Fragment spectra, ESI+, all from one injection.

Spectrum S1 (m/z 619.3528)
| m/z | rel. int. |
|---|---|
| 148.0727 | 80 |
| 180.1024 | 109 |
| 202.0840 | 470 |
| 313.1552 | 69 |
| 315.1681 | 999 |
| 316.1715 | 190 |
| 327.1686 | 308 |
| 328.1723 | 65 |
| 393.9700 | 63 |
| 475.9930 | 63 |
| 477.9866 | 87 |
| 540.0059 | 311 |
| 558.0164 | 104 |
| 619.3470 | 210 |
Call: Likely Stercobilinogen, CCC1C(=O)NC(Cc2[nH]c(Cc3[nH]c(CC4NC(=O)C(C)C4CC)c(C)c3CCC(=O)O)c(CCC(=O)O)c2C)C1C (C33H48N4O6, [M+Na]+). Eluted at 5.4 min.
Peaks:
619.3470 C33H48N4NaO6+ precursor
180.1024 C10H14NO2+
Chance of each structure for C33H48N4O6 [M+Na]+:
Stercobilinogen, CCC1C(=O)NC(Cc2[nH]c(Cc3[nH]c(CC4NC(=O)C(C)C4CC)c(C)c3CCC(=O)O)c(CCC(=O)O)c2C)C1C, p=0.71
something else, p=0.29

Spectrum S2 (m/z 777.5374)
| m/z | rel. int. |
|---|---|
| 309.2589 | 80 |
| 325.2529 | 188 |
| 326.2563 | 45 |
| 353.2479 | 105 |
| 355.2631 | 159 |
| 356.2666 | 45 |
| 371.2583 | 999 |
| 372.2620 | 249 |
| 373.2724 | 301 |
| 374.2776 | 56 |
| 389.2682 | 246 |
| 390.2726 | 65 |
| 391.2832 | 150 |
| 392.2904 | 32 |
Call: Best ion formula, uncertain: C48H73O8+. This ion alone may not settle the call. Eluted at 5.7 min.
Peaks:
391.2832 C24H39O4+
389.2682 C24H37O4+
373.2724 C24H37O3+
371.2583 C24H35O3+
355.2631 C24H35O2+
325.2529 C23H33O+
309.2589 C23H33+

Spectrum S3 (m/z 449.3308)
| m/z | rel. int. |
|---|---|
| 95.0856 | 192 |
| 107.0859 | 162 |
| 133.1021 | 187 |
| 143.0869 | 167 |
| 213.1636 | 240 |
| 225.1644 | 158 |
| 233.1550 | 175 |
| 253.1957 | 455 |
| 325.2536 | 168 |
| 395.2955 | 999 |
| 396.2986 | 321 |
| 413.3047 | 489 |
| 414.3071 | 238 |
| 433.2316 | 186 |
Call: Best ion formula, uncertain: C27H45O5+. This ion alone may not settle the call. Eluted at 5.8 min.
Peaks:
413.3047 C27H41O3+
395.2955 C27H39O2+
233.1550 C15H21O2+
225.1644 C17H21+
213.1636 C16H21+
133.1021 C10H13+
107.0859 C8H11+
95.0856 C7H11+

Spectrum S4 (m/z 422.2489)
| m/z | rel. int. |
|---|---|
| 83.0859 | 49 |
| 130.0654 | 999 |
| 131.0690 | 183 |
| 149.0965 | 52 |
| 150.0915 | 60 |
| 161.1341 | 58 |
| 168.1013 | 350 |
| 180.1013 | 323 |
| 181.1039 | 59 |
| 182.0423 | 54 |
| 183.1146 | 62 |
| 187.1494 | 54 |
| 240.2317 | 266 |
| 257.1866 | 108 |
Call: C25H32N3O3+; most likely C25H31N3O3 as [M+H]+. No structure assigned. This scan alone may not settle the call. Eluted at 5.2 min.
Peaks:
183.1146 C14H15+
180.1013 C10H14NO2+
168.1013 C9H14NO2+
150.0915 C9H12NO+
149.0965 C10H13O+
130.0654 C9H8N+
83.0859 C6H11+

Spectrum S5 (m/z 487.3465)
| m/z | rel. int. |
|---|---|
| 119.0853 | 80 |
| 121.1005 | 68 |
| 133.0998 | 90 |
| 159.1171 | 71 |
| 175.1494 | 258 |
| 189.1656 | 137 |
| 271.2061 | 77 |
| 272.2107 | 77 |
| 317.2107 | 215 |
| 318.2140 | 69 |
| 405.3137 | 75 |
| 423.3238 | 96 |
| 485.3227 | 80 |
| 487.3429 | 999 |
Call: Best ion formula, uncertain: C30H47O5+. Eluted at 5.9 min.
Peaks:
487.3429 C30H47O5+ precursor
423.3238 C29H43O2+
405.3137 C29H41O+
317.2107 C20H29O3+
271.2061 C19H27O+
159.1171 C12H15+
133.0998 C10H13+
121.1005 C9H13+
119.0853 C9H11+

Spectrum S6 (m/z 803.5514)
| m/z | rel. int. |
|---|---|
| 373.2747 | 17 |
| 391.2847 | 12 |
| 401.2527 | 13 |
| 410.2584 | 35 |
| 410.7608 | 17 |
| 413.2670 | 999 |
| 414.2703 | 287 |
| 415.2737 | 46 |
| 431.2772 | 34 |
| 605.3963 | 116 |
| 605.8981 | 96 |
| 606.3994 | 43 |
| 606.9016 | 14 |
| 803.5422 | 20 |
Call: Best ion formula, uncertain: C48H76NaO8+. This scan alone may not settle the call. Eluted at 5.7 min.

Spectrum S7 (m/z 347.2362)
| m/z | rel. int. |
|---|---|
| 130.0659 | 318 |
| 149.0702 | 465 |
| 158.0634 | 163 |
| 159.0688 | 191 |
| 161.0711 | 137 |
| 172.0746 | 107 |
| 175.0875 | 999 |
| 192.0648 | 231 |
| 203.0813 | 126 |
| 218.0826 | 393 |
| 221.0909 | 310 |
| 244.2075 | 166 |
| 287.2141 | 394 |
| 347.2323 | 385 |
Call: C20H31N2O3+; most likely C20H30N2O3 as [M+H]+. No structure assigned. This scan alone may not settle the call. Eluted at 5.3 min.
Peaks:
347.2323 C20H31N2O3+ precursor
244.2075 C17H26N+
221.0909 C11H13N2O3+
203.0813 C11H11N2O2+
192.0648 C10H10NO3+
175.0875 C10H11N2O+
172.0746 C11H10NO+
161.0711 C9H9N2O+
149.0702 C8H9N2O+
130.0659 C9H8N+

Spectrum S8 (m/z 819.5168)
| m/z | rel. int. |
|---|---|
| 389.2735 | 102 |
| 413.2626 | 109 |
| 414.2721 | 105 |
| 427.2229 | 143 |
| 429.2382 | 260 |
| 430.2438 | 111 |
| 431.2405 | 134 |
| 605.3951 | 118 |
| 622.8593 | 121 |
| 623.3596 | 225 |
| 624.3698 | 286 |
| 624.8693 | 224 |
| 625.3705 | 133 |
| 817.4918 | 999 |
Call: Best ion formula, uncertain: C48H76KO8+. This ion alone may not settle the call. Eluted at 5.7 min.

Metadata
Organism or sample type: Homo sapiens
Acquired on: maXis
Preparation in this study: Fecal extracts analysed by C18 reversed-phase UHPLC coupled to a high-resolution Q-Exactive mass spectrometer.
Material: feces
Clinical group: Crohn's disease
Dataset: IBD Severity Part 2 Human Samples
Repository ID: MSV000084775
